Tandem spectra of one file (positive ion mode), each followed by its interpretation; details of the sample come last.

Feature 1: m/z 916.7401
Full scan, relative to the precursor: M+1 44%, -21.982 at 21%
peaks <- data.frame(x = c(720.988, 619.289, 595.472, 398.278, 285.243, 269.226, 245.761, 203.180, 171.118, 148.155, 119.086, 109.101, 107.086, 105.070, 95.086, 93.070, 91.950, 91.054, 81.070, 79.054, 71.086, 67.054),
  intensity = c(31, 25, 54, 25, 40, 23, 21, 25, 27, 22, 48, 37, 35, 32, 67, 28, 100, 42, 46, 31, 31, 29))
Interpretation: The ion is C59H98NO6+. Class: Glycerolipids. Observed at 1142 s. CE 27.5.
Annotated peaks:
595.472: C39H63O4+
285.243: C17H33O3+
269.226: C20H29+
203.180: C15H23+
171.118: C13H15+
119.086: C9H11+
109.101: C8H13+
107.086: C8H11+
105.070: C8H9+
95.086: C7H11+
93.070: C7H9+
91.054: C7H7+
81.070: C6H9+
79.054: C6H7+
71.086: C5H11+
67.054: C5H7+

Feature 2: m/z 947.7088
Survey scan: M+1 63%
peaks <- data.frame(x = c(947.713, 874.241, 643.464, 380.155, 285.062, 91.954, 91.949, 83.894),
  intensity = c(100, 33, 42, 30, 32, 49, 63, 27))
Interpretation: The ion is C61H96NaO6+. This ion alone may not settle the call. Much of the strong signal is not assigned to this ion. Observed at 1145 s. CE 27.5.

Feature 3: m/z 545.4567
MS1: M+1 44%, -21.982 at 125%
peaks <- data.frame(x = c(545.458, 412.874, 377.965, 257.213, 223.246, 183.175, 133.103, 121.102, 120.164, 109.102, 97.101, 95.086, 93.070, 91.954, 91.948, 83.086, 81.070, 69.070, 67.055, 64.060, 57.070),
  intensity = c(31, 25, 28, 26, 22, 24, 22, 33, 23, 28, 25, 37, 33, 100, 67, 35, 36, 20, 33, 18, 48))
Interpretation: Best ion formula, uncertain: C33H62NaO4+. This ion alone may not settle the call. Observed at 1140 s. CE 27.5.
Annotated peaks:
545.458: precursor
257.213: C15H29O3+
183.175: C12H23O+
133.103: C10H13+
121.102: C9H13+
109.102: C8H13+
97.101: C7H13+
95.086: C7H11+
93.070: C7H9+
83.086: C6H11+
81.070: C6H9+
69.070: C5H9+
67.055: C5H7+
57.070: C4H9+

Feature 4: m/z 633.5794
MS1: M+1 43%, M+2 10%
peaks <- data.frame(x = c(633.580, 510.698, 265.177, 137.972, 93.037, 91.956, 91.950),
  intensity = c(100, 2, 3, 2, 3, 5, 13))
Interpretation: Reads as inorganic or metal-containing ion. Observed at 1139 s. CE 27.5.

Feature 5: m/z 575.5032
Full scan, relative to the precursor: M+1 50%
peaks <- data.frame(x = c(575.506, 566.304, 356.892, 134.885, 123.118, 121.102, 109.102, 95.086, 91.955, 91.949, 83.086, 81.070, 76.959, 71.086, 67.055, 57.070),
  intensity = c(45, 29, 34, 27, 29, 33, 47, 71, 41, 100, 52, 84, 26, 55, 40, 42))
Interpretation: Best ion formula, uncertain: C37H67O4+. This spectrum alone may not be enough to confirm it. Observed at 1145 s. CE 27.5.
Annotated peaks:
575.506: precursor
123.118: C9H15+
121.102: C9H13+
109.102: C8H13+
95.086: C7H11+
83.086: C6H11+
81.070: C6H9+
71.086: C5H11+
67.055: C5H7+
57.070: C4H9+

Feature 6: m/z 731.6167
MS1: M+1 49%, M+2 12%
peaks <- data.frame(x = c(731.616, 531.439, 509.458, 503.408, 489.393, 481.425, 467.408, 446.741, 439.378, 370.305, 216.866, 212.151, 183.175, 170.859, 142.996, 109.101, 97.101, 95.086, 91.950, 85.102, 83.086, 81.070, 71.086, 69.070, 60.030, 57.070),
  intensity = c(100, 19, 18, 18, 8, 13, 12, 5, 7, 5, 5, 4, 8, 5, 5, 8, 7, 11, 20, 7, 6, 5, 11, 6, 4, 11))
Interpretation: Best ion formula, uncertain: C44H84NaO6+. Observed at 1142 s. CE 27.5.
Annotated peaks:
731.616: precursor
531.439: C32H60NaO4+
503.408: C30H56NaO4+
489.393: C29H54NaO4+
183.175: C12H23O+
142.996: C3H4NaO5+
109.101: C8H13+
97.101: C7H13+
95.086: C7H11+
85.102: C6H13+
83.086: C6H11+
81.070: C6H9+
71.086: C5H11+
69.070: C5H9+
57.070: C4H9+

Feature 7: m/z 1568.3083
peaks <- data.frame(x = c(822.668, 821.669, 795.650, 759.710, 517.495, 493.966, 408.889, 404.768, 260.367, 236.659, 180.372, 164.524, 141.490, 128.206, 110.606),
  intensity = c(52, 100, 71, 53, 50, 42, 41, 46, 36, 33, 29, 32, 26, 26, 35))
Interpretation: Best ion formula, uncertain: C98H176NaO12+. This ion alone may not settle the call. Much of the strong signal is not assigned to this ion. Observed at 1143 s. CE 27.5.

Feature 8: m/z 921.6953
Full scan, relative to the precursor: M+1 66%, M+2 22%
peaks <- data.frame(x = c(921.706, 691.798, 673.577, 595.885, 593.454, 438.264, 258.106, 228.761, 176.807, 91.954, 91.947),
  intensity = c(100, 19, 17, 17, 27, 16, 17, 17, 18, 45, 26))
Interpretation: The ion is C59H94NaO6+. This ion alone may not settle the call. Observed at 1142 s. CE 27.5.

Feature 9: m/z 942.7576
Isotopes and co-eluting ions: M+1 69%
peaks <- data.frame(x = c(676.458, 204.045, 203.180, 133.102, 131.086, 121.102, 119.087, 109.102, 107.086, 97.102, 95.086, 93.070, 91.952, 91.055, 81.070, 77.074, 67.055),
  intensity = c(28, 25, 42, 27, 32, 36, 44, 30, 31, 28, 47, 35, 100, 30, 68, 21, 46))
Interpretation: The ion is C61H100NO6+. Observed at 1142 s. CE 27.5.
Annotated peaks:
676.458: C42H62NO6+
203.180: C15H23+
133.102: C10H13+
131.086: C10H11+
121.102: C9H13+
119.087: C9H11+
109.102: C8H13+
107.086: C8H11+
97.102: C7H13+
95.086: C7H11+
93.070: C7H9+
91.055: C7H7+
81.070: C6H9+
67.055: C5H7+

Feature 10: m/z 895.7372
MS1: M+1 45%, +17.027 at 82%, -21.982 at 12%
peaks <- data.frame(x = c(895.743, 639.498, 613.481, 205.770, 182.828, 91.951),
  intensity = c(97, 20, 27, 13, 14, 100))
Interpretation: The ion is C55H100NaO7+. This scan alone may not settle the call. Observed at 1140 s. CE 27.5.

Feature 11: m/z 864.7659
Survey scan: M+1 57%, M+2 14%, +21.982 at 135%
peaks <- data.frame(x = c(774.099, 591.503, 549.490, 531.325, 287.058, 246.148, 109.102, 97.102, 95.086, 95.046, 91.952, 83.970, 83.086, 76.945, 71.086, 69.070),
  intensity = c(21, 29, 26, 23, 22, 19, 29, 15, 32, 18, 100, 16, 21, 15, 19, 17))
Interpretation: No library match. No confident formula. Low-mass fragments fit 109.102 C8H13+, 97.102 C7H13+, 95.086 C7H11+, 83.086 C6H11+, 71.086 C5H11+, 69.070 C5H9+. Observed at 1143 s. CE 27.5.

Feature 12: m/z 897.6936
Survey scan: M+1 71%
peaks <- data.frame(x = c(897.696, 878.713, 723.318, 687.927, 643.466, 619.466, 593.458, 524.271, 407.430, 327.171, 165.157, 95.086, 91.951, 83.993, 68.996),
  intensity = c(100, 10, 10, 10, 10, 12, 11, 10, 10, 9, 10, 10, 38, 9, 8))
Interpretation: The ion is C57H94NaO6+. This scan alone may not settle the call. Observed at 1145 s. CE 27.5.

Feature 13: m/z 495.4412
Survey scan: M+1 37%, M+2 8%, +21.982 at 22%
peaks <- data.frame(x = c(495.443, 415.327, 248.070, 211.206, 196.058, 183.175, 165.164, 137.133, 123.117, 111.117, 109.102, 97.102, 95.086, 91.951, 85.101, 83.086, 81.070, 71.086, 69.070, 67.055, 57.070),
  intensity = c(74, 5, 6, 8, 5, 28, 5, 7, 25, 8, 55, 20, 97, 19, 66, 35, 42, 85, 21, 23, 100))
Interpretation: Best ion formula, uncertain: C31H59O4+. Observed at 1145 s. CE 27.5.
Annotated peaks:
495.443: precursor
211.206: C14H27O+
183.175: C12H23O+
165.164: C12H21+
137.133: C10H17+
123.117: C9H15+
111.117: C8H15+
109.102: C8H13+
97.102: C7H13+
95.086: C7H11+
85.101: C6H13+
83.086: C6H11+
81.070: C6H9+
71.086: C5H11+
69.070: C5H9+
67.055: C5H7+
57.070: C4H9+

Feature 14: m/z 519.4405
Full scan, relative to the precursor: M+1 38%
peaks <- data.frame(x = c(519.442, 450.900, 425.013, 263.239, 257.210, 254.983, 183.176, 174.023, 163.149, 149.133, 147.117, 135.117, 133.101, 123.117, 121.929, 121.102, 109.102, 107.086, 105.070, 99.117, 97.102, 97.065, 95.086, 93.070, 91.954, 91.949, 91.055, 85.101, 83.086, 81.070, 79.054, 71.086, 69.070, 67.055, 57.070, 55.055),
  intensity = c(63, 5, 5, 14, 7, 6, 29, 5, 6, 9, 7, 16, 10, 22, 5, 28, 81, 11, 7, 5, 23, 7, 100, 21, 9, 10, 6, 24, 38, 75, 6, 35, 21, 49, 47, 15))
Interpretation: Best ion formula, uncertain: C33H59O4+. Class: Glycerolipids. Observed at 1139 s. CE 27.5.
Annotated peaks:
519.442: precursor
263.239: C18H31O+
257.210: C15H29O3+
183.176: C12H23O+
163.149: C12H19+
149.133: C11H17+
147.117: C11H15+
135.117: C10H15+
133.101: C10H13+
123.117: C9H15+
121.102: C9H13+
109.102: C8H13+
107.086: C8H11+
105.070: C8H9+
99.117: C7H15+
97.102: C7H13+
97.065: C6H9O+
95.086: C7H11+
93.070: C7H9+
91.055: C7H7+
85.101: C6H13+
83.086: C6H11+
81.070: C6H9+
79.054: C6H7+
71.086: C5H11+
69.070: C5H9+
67.055: C5H7+
57.070: C4H9+
55.055: C4H7+

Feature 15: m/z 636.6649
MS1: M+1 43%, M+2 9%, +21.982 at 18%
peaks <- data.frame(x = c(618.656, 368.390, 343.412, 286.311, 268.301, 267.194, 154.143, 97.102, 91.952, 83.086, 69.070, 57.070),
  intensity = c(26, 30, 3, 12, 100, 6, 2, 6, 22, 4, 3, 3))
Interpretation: [M+H]+ of C42H85NO2; a weak lead is N-[(2S,3R)-3-hydroxyoctadecan-2-yl]tetracosanamide, CCCCCCCCCCCCCCCCCCCCCCCC(=O)NC(C)C(O)CCCCCCCCCCCCCCC or something close to it. Observed at 1137 s. CE 27.5.
Annotated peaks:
618.656: C42H84NO+ (H2O lost)
368.390: C24H50NO+
286.311: C18H40NO+
268.301: C18H38N+
97.102: C7H13+
Ranked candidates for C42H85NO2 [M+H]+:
N-[(2S,3R)-3-hydroxyoctadecan-2-yl]tetracosanamide, CCCCCCCCCCCCCCCCCCCCCCCC(=O)NC(C)C(O)CCCCCCCCCCCCCCC (0.50)
N-(1-hydroxyoctadecan-2-yl)tetracosanamide, CCCCCCCCCCCCCCCCCCCCCCCC(=O)NC(CO)CCCCCCCCCCCCCCCC (0.05)
other (0.45)

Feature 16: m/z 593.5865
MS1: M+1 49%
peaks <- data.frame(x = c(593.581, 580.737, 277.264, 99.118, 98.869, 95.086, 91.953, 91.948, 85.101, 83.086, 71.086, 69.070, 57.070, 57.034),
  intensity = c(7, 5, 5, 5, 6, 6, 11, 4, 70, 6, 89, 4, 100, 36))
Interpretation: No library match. Tentative formulas, best first: C39H77O3+, score 0.85. Top candidate: [M+H]+ of C39H76O3. Under C39H77O3+: main product ions: 99.118 C7H15+, 95.086 C7H11+, 85.101 C6H13+, 83.086 C6H11+, 71.086 C5H11+, 69.070 C5H9+, 57.070 C4H9+, 57.034 C3H5O+. Observed at 1140 s. CE 27.5.

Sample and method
Source: Mus musculus
MS platform: Thermo Q Exactive Orbitrap
Sample: medium: linoleic acid-enriched diet; material: blood plasma; treatment: vehicle; sample source: Plasma; chromatography: Reversed phase; Thermo Acclaim C30 (150 x 2.1mm,3um)
Study: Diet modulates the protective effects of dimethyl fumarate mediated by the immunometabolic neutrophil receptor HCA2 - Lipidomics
